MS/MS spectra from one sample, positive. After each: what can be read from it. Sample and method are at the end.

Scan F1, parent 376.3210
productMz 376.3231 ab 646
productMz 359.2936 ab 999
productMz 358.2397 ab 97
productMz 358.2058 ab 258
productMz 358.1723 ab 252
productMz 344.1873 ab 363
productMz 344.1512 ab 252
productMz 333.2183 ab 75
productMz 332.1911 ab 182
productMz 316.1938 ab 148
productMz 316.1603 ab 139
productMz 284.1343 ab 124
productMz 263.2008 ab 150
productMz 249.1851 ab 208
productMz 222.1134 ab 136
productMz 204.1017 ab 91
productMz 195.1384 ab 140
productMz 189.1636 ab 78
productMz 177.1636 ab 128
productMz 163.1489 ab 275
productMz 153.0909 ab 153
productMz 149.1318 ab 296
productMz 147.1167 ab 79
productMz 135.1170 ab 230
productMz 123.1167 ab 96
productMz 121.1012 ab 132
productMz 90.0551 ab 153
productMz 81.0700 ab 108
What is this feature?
The ion is C24H42NO2+. A better scan would help confirm this. RT = 449 s

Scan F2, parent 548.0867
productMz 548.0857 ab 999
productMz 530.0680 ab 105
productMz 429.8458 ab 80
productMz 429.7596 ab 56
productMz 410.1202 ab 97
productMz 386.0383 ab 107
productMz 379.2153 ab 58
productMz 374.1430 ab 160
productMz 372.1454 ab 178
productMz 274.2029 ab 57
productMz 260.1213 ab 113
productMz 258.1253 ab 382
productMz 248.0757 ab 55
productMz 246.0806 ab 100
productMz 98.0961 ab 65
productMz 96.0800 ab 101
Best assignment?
By mass alone: 98.0961 C6H12N+, 96.0800 C6H10N+. Formula: undetermined. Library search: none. RT = 449 s

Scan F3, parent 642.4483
productMz 642.4476 ab 774 label precursor
productMz 625.4387 ab 325
productMz 624.4352 ab 999 label C37H58N3O5+ loss of H2O
productMz 607.4278 ab 158
productMz 606.4249 ab 386 label C37H56N3O4+ loss of 2 H2O
productMz 527.3473 ab 74
productMz 499.3515 ab 52 label C30H47N2O4+
productMz 318.2052 ab 161 label C19H28NO3+
productMz 300.1946 ab 90 label C19H26NO2+
productMz 293.1487 ab 54 label C15H21N2O4+
productMz 290.2109 ab 370 label C18H28NO2+
productMz 289.2271 ab 62 label C18H29N2O+
productMz 272.2000 ab 343 label C18H26NO+
productMz 234.1478 ab 61 label C14H20NO2+
productMz 184.1330 ab 68 label C10H18NO2+
productMz 182.1532 ab 132 label C11H20NO+
productMz 168.1378 ab 175 label C10H18NO+
productMz 166.1222 ab 762 label C10H16NO+
productMz 164.1429 ab 378 label C11H18N+
productMz 162.1270 ab 106 label C11H16N+
productMz 150.1273 ab 151 label C10H16N+
productMz 148.1114 ab 69 label C10H14N+
productMz 138.0909 ab 56 label C8H12NO+
productMz 124.1119 ab 70 label C8H14N+
productMz 124.0752 ab 67 label C7H10NO+
productMz 122.0964 ab 66 label C8H12N+
productMz 114.0910 ab 73 label C6H12NO+
productMz 98.0959 ab 129 label C6H12N+
What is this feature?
Ion C37H60N3O6+, likely [M+H]+ of C37H59N3O6; structure open. Estimated probability 0.70. RT = 454 s

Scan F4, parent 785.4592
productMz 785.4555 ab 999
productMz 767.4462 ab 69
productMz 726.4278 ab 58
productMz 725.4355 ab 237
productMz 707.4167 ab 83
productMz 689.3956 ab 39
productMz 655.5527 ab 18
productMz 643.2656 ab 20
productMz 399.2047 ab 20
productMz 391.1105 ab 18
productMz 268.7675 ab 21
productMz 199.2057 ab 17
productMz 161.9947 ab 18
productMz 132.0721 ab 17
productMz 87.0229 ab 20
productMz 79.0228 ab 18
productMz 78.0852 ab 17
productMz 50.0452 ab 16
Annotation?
Neutral losses: H2O to 767.4462, C2H4O2 to 725.4355. Formula: undetermined. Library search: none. RT = 461 s

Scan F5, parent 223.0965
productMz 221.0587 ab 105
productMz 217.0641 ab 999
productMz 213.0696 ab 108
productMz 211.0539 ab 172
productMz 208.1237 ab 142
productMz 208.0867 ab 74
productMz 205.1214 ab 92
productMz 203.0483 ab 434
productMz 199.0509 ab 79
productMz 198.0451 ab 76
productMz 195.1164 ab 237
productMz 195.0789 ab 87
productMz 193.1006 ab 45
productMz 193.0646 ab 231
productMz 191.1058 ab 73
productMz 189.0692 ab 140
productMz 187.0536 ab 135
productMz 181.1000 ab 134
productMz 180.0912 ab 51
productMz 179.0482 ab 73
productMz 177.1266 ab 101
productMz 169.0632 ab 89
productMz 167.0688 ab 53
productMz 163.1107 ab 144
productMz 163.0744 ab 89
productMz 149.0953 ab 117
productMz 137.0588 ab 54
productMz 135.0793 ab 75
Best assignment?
The ion is C12H15O4+. A better scan would help confirm this. RT = 467 s

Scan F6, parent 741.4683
productMz 741.4662 ab 999 label precursor
productMz 723.4479 ab 15
productMz 682.4413 ab 24
productMz 681.4454 ab 138 label C43H62NaO5+ loss of C2H4O2
productMz 663.4276 ab 14
productMz 505.5812 ab 8
productMz 466.9465 ab 9
productMz 465.1212 ab 12
productMz 448.8844 ab 8
productMz 334.2169 ab 9
productMz 263.8901 ab 8
productMz 261.1686 ab 8 label C13H25O5+
productMz 255.1280 ab 8
productMz 193.1237 ab 8
productMz 168.0035 ab 8
productMz 136.9034 ab 7
productMz 134.1794 ab 8
productMz 113.8892 ab 9
productMz 62.0382 ab 7
Which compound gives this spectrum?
Ion formula probably C45H66NaO7+. A better scan would help confirm this. Estimated probability 0.70. RT = 470 s

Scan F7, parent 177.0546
productMz 159.1163 ab 32
productMz 159.0797 ab 32
productMz 149.0954 ab 35
productMz 149.0228 ab 999 label C8H5O3+ loss of C2H4
productMz 131.0851 ab 32
What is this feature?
Tentatively Monoethyl phthalate, CCOC(=O)c1ccccc1C(=O)O (C10H10O4, [M+H-H2O]+). Estimated probability 0.65. RT = 477 s.
Candidates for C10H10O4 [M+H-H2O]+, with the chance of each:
- Monoethyl phthalate, CCOC(=O)c1ccccc1C(=O)O 0.65
- other 0.35

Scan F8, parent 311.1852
productMz 293.1512 ab 61
productMz 283.1674 ab 54
productMz 283.1344 ab 39
productMz 269.1536 ab 32
productMz 266.2489 ab 40
productMz 265.1583 ab 47
productMz 265.1219 ab 32
productMz 261.1478 ab 35
productMz 255.1210 ab 152 label C13H19O5+ loss of C4H8
productMz 251.1596 ab 79
productMz 251.1420 ab 49
productMz 251.1057 ab 36
productMz 237.1620 ab 41
productMz 237.1112 ab 999 label C13H17O4+ loss of C4H10O
productMz 227.1069 ab 42
productMz 219.1006 ab 35
productMz 209.1166 ab 525 label C12H17O3+
productMz 191.1060 ab 32
productMz 149.0953 ab 37
productMz 109.1004 ab 34
Best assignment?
Ion C17H27O5+, likely [M+H]+ of C17H26O5; structure open. Estimated probability 0.77. RT = 485 s

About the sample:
Source given for the study: environmental samples
Mass spectrometer: LTQ Orbitrap Elite
Material: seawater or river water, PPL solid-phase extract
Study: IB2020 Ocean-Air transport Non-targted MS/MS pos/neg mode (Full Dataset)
